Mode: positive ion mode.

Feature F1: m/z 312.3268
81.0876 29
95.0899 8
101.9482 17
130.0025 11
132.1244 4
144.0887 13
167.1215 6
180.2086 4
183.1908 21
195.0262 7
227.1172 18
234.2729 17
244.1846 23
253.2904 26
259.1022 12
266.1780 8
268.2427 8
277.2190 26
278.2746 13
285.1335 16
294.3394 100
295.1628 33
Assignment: The ion is C20H42NO+. A better scan would help confirm this. Much of the strong signal is not assigned to this ion. RT = 11.0 min

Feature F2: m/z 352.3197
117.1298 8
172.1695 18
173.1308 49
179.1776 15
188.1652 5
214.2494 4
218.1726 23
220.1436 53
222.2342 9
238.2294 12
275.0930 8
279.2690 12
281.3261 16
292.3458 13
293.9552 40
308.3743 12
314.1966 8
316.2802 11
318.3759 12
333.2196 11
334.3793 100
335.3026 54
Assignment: Ion formula probably C20H43NNaO2+. Another ion of the same compound would help confirm this. Much of the strong signal is not assigned to this ion. RT = 11.0 min

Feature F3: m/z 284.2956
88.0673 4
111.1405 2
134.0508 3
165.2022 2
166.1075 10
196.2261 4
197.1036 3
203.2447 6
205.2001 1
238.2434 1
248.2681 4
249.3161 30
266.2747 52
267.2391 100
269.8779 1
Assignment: Ion formula probably C18H38NO+. Much of the strong signal is not assigned to this ion. RT = 11.1 min

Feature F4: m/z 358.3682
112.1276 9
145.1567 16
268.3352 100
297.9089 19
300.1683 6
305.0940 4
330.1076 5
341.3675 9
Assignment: Ion formula probably C22H48NO2+. RT = 11.2 min

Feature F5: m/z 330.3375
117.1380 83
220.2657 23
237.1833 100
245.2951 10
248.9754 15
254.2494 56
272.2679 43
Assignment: Ion formula probably C20H44NO2+. Much of the strong signal is not assigned to this ion. RT = 11.2 min

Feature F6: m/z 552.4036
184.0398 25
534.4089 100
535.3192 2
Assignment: The ion is C28H59NO7P+. A better scan would help confirm this. Much of the strong signal is not assigned to this ion. RT = 11.3 min

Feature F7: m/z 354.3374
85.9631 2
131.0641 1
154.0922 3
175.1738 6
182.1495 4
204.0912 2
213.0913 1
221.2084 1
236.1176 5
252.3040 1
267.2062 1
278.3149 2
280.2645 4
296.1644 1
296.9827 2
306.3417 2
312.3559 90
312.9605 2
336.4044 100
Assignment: The ion is C22H44NO2+. A better scan would help confirm this. Much of the strong signal is not assigned to this ion. RT = 11.3 min

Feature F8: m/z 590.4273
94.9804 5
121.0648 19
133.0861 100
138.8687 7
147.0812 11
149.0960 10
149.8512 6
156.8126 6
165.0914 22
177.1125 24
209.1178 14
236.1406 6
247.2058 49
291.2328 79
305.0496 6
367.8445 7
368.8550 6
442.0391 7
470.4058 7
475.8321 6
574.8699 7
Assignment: Tentatively CCCCCCCCCc1ccc(OCCOCCOCCOCCOCCOCCOCCOCCO)cc1 or a related isomer (C31H56O9, [M+NH4]+). RT = 11.4 min.
Chance of each structure for C31H56O9 [M+NH4]+: CCCCCCCCCc1ccc(OCCOCCOCCOCCOCCOCCOCCOCCO)cc1 0.33 | CCC(C)CCC(CC)c1ccc(OCCOCCOCCOCCOCCOCCOCCOCCO)cc1 0.04 | CCCCCCC(C)(C)c1ccc(OCCOCCOCCOCCOCCOCCOCCOCCO)cc1 0.04 | CCCCC(CCCC)c1ccc(OCCOCCOCCOCCOCCOCCOCCOCCO)cc1 0.03 | none of these 0.56
Peak formulas, by exact mass: 121.0648: C8H9O+ | 147.0812: C10H11O+ | 149.0960: C10H13O+ | 165.0914: C10H13O2+ | 209.1178: C12H17O3+ | 247.2058: C17H27O+ | 291.2328: C19H31O2+

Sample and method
Species: Homo sapiens
MS platform: LTQ Orbitrap Velos
Material: cells
Time: 48 h
Strain: HEK293T
Treatment: empty vector control (PLVX)
Dataset: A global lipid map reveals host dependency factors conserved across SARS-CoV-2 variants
